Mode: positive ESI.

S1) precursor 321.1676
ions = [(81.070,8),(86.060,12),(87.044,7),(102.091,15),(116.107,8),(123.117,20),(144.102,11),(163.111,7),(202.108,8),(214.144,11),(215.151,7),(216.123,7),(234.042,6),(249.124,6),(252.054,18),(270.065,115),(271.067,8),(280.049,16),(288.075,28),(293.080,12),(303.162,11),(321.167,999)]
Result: Best ion formula, uncertain: C16H26NaO5+. A better scan would help confirm this. RT 3.2 min.

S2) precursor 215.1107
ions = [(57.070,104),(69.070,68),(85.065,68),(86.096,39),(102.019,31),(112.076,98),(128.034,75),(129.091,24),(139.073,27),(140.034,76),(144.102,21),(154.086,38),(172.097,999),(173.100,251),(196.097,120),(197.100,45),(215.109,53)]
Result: Ion C10H16NO4+, likely [M+H]+ of C10H15NO4; structure open. The selected precursor is its M+1 isotope peak. RT 3.2 min.

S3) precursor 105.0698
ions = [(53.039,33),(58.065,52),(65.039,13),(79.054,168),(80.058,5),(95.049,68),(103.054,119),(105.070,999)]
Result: Composition C8H9+; not identified further. RT 3.2 min.

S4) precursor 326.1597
ions = [(62.060,33),(86.096,24),(99.044,35),(111.081,20),(155.070,22),(183.065,999,"C9H11O4+"),(184.072,82),(191.055,29),(222.112,23),(262.119,59),(275.045,61),(281.102,499,"C14H17O6+"),(282.072,320),(282.104,42),(282.134,23),(283.074,29),(286.105,45),(293.173,35),(326.160,46,"precursor")]
Result: Ion C16H24NO6+, likely [M+NH4]+ of C16H20O6; structure open. RT 3.2 min.

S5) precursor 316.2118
ions = [(102.091,233),(109.101,235,"C8H13+"),(123.117,131,"C9H15+"),(133.101,413,"C10H13+"),(147.117,259,"C11H15+"),(156.138,195,"C9H18NO+"),(157.101,118,"C12H13+"),(173.096,365,"C12H13O+"),(175.112,211),(185.132,163,"C14H17+"),(193.122,207),(203.107,145,"C13H15O2+"),(217.159,189,"C15H21O+"),(227.143,122,"C16H19O+"),(245.154,497,"C16H21O2+"),(252.054,162),(263.164,443,"C16H23O3+"),(270.065,999),(281.175,280,"C16H25O4+"),(288.075,303),(293.081,124),(316.212,406,"precursor")]
Result: Composition C16H30NO5+; not identified further. RT 3.2 min.

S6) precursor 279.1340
ions = [(69.034,57,"C4H5O+"),(81.070,80,"C6H9+"),(95.086,68,"C7H11+"),(98.096,114,"C6H12N+"),(108.044,63,"C6H6NO+"),(120.044,81,"C7H6NO+"),(148.039,424,"C8H6NO2+"),(149.071,158,"C8H9N2O+"),(165.066,65,"C8H9N2O2+"),(168.102,189,"C9H14NO2+"),(177.066,113,"C9H9N2O2+"),(205.134,999,"C12H17N2O+"),(206.137,61),(215.070,247,"C13H11O3+"),(217.086,73,"C13H13O3+"),(233.128,857,"C13H17N2O2+"),(243.065,783),(244.069,62),(256.026,61),(261.076,204),(274.037,58),(279.130,67)]
Result: Best ion formula, uncertain: C14H19N2O4+. RT 3.2 min.

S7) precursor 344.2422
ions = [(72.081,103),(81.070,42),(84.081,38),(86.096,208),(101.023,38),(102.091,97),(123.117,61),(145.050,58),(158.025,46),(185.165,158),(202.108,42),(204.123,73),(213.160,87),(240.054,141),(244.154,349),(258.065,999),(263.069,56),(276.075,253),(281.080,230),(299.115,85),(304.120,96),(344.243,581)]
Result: Best ion formula, uncertain: C18H34NO5+. A better scan would help confirm this. Much of the strong signal is not assigned to this ion. RT 3.2 min.

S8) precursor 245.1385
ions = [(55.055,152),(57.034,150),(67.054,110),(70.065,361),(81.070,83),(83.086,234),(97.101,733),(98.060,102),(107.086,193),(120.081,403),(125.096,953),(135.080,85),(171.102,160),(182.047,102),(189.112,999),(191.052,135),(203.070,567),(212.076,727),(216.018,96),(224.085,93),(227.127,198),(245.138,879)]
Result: Precursor loses H2O to 227.127, C6H10O5 to 83.086. By mass alone: 171.102 C9H15O3+, 125.096 C8H13O+, 120.081 C8H10N+, 107.086 C8H11+, 98.060 C5H8NO+, 97.101 C7H13+, 83.086 C6H11+, 81.070 C6H9+, 70.065 C4H8N+, 67.054 C5H7+, 57.034 C3H5O+, 55.055 C4H7+. Possible markers: 120.081 (phenylalanine immonium), 70.065 (proline immonium). RT 3.2 min.

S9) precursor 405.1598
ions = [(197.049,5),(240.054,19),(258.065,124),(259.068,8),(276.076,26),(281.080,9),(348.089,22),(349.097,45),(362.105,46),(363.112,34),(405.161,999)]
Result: Precursor loses C3H6 to 363.112, C4H8 to 349.097. RT 3.2 min.

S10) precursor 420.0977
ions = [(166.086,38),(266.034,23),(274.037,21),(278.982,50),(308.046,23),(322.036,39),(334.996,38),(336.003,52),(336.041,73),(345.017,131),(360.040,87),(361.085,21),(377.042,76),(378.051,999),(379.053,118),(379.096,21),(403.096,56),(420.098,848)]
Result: Reads as iron adduct ion (FeC18H24N2O6+). RT 3.3 min.

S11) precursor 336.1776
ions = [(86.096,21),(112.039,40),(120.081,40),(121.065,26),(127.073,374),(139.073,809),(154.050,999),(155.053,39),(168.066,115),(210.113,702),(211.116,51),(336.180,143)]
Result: Formula candidates: C16H27NNaO5+ (86% of fragment height). By mass alone: 168.066 C8H10NO3+, 154.050 C7H8NO3+. RT 3.3 min.

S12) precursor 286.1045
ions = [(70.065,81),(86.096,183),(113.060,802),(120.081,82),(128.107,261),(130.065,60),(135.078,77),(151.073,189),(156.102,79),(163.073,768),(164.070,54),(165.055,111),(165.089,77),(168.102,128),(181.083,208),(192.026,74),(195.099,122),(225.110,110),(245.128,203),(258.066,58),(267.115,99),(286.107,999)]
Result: By mass alone: 156.102 C8H14NO2+, 130.065 C9H8N+, 128.107 C7H14NO+, 120.081 C8H10N+, 113.060 C6H9O2+, 86.096 C5H12N+, 70.065 C4H8N+. Possible markers: 86.096 (leucine or isoleucine immonium). RT 3.3 min.

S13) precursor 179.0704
ions = [(56.965,272),(58.065,240),(91.054,236,"C7H7+"),(95.049,333,"C6H7O+"),(105.070,423,"C8H9+"),(108.044,293),(119.049,695,"C8H7O+"),(119.086,257),(120.045,703),(121.065,150,"C8H9O+"),(133.065,628,"C9H9O+"),(133.101,287),(137.060,173,"C8H9O2+"),(138.055,198),(147.044,440,"C9H7O2+"),(151.075,202,"C9H11O2+"),(152.070,261),(152.107,444),(160.075,159),(161.060,989,"C10H9O2+"),(161.096,188),(179.070,999,"precursor")]
Result: Ion C10H11O3+, likely [M+H]+ of C10H10O3; structure open. RT 3.3 min.

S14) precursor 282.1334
ions = [(100.039,133,"C4H6NO2+"),(107.086,102,"C8H11+"),(111.080,404,"C7H11O+"),(126.019,112,"C5H4NO3+"),(126.055,160,"C6H8NO2+"),(135.081,134,"C9H11O+"),(139.075,135,"C8H11O2+"),(178.086,708,"C10H12NO2+"),(183.065,600,"C9H11O4+"),(184.069,135),(188.055,184,"C7H10NO5+"),(203.070,124,"C12H11O3+"),(204.102,360,"C12H14NO2+"),(220.097,180,"C12H14NO3+"),(222.112,649,"C12H16NO3+"),(238.107,225,"C12H16NO4+"),(245.081,262),(258.065,109),(258.091,999),(259.095,173),(260.087,301),(282.133,181,"precursor")]
Result: Ion C14H20NO5+, likely [M+H]+ of C14H19NO5; structure open. RT 3.3 min.

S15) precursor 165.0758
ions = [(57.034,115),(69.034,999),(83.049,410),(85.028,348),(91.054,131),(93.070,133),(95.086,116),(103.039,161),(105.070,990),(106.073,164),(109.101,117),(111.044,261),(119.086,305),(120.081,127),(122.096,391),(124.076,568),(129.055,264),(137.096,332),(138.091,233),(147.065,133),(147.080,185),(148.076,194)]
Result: Precursor loses H2O to 147.065, 2 H2O to 129.055, 3 H2O to 111.044. By mass alone: 147.065 C6H11O4+, 103.039 C4H7O3+, 95.086 C7H11+, 57.034 C3H5O+. RT 3.3 min.

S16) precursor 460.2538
ions = [(62.060,52,"C2H8NO+"),(81.070,50,"C6H9+"),(84.081,43,"C5H10N+"),(102.091,999,"C5H12NO+"),(103.095,29),(123.117,170,"C9H15+"),(128.107,48,"C7H14NO+"),(145.050,29),(159.065,49,"C7H11O4+"),(184.170,28),(258.065,35),(336.041,26),(345.016,42),(360.040,34),(377.043,63),(378.051,492),(419.150,40),(420.097,577),(460.254,349,"precursor")]
Result: Ion C22H38NO9+, likely [M+H]+ of C22H37NO9; structure open. A better scan would help confirm this. RT 3.3 min.
Chance of each structure for C22H37NO9 [M+H]+: COC(=O)CCC(=O)OCCOC(=O)CCC(=O)OCCN1C(C)(C)CC(O)CC1(C)C (in silico) 13%; none of these 87%

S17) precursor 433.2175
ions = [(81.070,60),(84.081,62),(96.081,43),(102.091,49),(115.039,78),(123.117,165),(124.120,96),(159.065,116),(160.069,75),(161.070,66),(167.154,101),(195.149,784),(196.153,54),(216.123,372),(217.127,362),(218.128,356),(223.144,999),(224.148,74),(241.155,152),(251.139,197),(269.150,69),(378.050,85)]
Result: By mass alone: 167.154 C10H19N2+, 159.065 C7H11O4+, 123.117 C9H15+, 115.039 C5H7O3+, 84.081 C5H10N+, 81.070 C6H9+. RT 3.3 min.

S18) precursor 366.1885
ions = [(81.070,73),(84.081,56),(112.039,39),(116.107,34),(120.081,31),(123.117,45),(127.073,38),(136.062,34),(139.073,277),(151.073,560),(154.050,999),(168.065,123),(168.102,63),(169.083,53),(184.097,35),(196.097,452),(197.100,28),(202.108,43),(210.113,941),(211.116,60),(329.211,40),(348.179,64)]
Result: Formula candidates: C17H29NNaO6+ (91% of fragment height). By mass alone: 168.102 C9H14NO2+, 168.065 C8H10NO3+, 154.050 C7H8NO3+, 84.081 C5H10N+, 81.070 C6H9+. RT 3.3 min.

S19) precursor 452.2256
ions = [(84.081,530,"C5H10N+"),(110.096,40),(123.117,184,"C9H15+"),(166.159,312,"C11H20N+"),(298.201,999,"C16H28NO4+"),(299.205,112),(452.226,300,"precursor")]
Result: Tentatively COC(=O)CCC(=O)OCCN1C(C)(C)CC(OC(=O)CCC(=O)OC)CC1(C)C (C21H35NO8, [M+Na]+). RT 3.3 min.
Chance of each structure for C21H35NO8 [M+Na]+: COC(=O)CCC(=O)OCCN1C(C)(C)CC(OC(=O)CCC(=O)OC)CC1(C)C 52%; none of these 48%

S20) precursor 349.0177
ions = [(86.060,30),(151.073,30),(154.050,52,"C8H7N2Na+•"),(156.138,13),(163.073,206),(177.088,38),(178.032,87,"C9H8NOS+"),(179.040,426,"C9H9NOS+•"),(180.043,20),(207.099,63),(210.112,36),(211.094,13),(225.109,50),(239.125,14),(249.069,37),(255.120,35),(258.065,10),(268.027,36),(269.137,13),(286.037,15),(309.053,21),(349.017,999,"precursor")]
Result: Best ion formula, uncertain: C17H11ClN2NaOS+. A better scan would help confirm this. RT 3.4 min.
Chance of each structure for C17H11ClN2OS [M+Na]+: N#CC(=C(O)C(Cl)c1ccccc1)c1nc2ccccc2s1 24%; N#CC(C(=O)C(Cl)c1ccccc1)c1nc2ccccc2s1 5%; none of these 71%

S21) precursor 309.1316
ions = [(81.070,470,"C6H9+"),(95.086,97,"C7H11+"),(99.080,795,"C6H11O+"),(120.058,100,"C8H8O+•"),(123.044,313,"C7H7O2+"),(123.080,81,"C8H11O+"),(123.117,83,"C9H15+"),(141.091,97,"C8H13O2+"),(151.039,34),(167.034,126,"C8H7O4+"),(169.050,195,"C8H9O4+"),(193.050,74),(195.029,84),(202.107,53),(205.976,35),(216.123,50),(242.097,177),(258.065,95),(268.075,58),(286.087,999),(287.090,74),(309.131,438,"precursor")]
Result: Best ion formula, uncertain: C14H22NaO6+. A better scan would help confirm this. RT 3.4 min.

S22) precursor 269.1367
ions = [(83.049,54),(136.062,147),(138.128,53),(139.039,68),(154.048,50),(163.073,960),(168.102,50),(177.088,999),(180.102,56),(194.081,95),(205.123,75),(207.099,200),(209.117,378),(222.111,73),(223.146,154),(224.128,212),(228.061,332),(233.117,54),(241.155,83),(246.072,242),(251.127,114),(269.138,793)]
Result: Precursor loses H2O to 251.127. By mass alone: 139.039 C7H7O3+, 138.128 C9H16N+, 136.062 C5H6N5+, 83.049 C5H7O+. RT 3.4 min.

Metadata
Sample origin: Alternaria
MS platform: Q Exactive
Run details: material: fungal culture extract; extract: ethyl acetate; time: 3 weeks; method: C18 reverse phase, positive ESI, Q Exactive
Project: Chemical and Genetic Fungal Diversity
Tags: LCMS, ALTERNARIA
MassIVE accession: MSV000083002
